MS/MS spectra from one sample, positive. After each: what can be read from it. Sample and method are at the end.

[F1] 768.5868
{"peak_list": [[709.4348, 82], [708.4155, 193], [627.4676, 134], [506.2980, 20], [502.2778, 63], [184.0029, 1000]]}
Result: Tentatively the lipid PC 36:2 (C44H84NO8P, [M+H-H2O]+). tR 19.9 min.

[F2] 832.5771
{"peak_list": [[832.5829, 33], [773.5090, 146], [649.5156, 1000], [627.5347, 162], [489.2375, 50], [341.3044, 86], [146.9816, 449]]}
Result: Tentatively the lipid PC 38:4 (C46H84NO8P, [M+Na]+). tR 20.4 min.
Fragment ions: m/z 832.5829 C46H84NNaO8P+ (precursor); m/z 773.5090 C43H75NaO8P+; m/z 627.5347 C41H71O4+; m/z 489.2375 C25H39NaO6P+; m/z 341.3044 C21H41O3+; m/z 146.9816 C2H5NaO4P+

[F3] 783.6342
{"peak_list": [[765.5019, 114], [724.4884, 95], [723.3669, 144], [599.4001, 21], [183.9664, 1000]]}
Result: Tentative composition C45H88N2O6P+. This scan alone may not settle the call. tR 20.4 min.

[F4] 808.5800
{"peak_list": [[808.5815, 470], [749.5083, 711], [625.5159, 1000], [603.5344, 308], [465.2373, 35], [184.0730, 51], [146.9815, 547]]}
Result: Tentative composition C44H84NNaO8P+. Class: Glycerophospholipids. tR 20.6 min.
Fragment ions: m/z 808.5815 C44H84NNaO8P+ (precursor); m/z 749.5083 C41H75NaO8P+; m/z 603.5344 C39H71O4+; m/z 146.9815 C2H5NaO4P+

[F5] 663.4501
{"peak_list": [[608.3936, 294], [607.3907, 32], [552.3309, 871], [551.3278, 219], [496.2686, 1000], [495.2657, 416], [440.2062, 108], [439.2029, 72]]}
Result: [M+H]+ of C42H63O4P, probably Tris(2,4-di-tert-butylphenyl)phosphate, CC(C)(C)c1ccc(OP(=O)(Oc2ccc(C(C)(C)C)cc2C(C)(C)C)Oc2ccc(C(C)(C)C)cc2C(C)(C)C)c(C(C)(C)C)c1. tR 20.7 min.

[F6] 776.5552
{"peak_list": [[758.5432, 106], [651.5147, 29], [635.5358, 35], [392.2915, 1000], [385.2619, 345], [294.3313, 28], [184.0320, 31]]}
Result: Tentative composition C45H79NO7P+. This scan alone may not settle the call. tR 21.2 min.
Fragment ions: m/z 758.5432 C45H77NO6P+; m/z 385.2619 C24H35NO3+•

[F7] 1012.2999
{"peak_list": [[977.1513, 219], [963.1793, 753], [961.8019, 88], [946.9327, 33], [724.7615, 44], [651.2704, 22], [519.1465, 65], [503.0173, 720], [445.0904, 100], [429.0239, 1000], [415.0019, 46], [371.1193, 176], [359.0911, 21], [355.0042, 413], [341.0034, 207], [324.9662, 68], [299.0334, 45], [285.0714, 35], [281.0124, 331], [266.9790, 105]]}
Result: Likely siloxane background ion. This scan alone may not settle the call. tR 21.3 min.

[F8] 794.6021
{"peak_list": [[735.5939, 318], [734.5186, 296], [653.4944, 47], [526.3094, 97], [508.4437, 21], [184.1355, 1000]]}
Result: Tentative composition C46H85NO7P+. Some main peaks are unassigned, so the spectrum may be mixed. tR 21.3 min.

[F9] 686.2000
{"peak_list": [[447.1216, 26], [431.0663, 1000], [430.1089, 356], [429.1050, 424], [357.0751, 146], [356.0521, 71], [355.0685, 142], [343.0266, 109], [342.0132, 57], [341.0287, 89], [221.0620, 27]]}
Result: Likely siloxane background ion. This scan alone may not settle the call. tR 21.4 min.

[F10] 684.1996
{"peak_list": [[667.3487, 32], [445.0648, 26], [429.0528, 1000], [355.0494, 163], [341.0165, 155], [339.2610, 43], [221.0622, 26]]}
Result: Likely siloxane background ion. This scan alone may not settle the call. tR 21.5 min.

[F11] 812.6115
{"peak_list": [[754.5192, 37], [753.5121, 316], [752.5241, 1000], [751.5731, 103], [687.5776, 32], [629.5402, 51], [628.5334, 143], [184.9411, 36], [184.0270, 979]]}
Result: Tentative composition C46H87NO8P+. Another ion of the same compound would help confirm this. Some main peaks are unassigned, so the spectrum may be mixed. tR 21.7 min.

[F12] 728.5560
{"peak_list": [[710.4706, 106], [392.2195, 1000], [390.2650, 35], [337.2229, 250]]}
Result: Tentative composition C41H79NO7P+. tR 21.8 min.

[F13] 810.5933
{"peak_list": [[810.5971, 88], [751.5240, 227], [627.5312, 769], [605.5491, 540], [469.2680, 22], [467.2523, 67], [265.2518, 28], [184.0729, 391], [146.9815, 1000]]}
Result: Ion formula C44H86NNaO8P+; adduct and structure open. This scan alone may not settle the call. tR 21.8 min.
Fragment ions: m/z 810.5971 C44H86NNaO8P+ (precursor); m/z 751.5240 C41H77NaO8P+; m/z 467.2523 C23H41NaO6P+; m/z 146.9815 C2H5NaO4P+

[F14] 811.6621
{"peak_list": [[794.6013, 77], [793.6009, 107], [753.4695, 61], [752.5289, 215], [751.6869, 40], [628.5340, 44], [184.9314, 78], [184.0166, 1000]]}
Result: Ion formula C47H92N2O6P+; adduct and structure open. This scan alone may not settle the call. tR 21.9 min.

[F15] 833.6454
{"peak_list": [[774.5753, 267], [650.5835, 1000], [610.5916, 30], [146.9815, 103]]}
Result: Probably SM 42:3;O2, C47H91N2O6P, as [M+Na]+. tR 21.9 min.
Fragment ions: m/z 774.5753 C44H82NNaO6P+; m/z 146.9815 C2H5NaO4P+

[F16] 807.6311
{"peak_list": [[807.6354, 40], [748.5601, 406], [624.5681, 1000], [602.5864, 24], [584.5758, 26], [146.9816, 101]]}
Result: Tentatively the lipid SM 40:2;O2 (C45H89N2O6P, [M+Na]+). tR 22.1 min.
Fragment ions: m/z 807.6354 C45H89N2NaO6P+ (precursor); m/z 748.5601 C42H80NNaO6P+; m/z 146.9816 C2H5NaO4P+

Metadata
Mass spectrometer: LTQ Velos ETD
Study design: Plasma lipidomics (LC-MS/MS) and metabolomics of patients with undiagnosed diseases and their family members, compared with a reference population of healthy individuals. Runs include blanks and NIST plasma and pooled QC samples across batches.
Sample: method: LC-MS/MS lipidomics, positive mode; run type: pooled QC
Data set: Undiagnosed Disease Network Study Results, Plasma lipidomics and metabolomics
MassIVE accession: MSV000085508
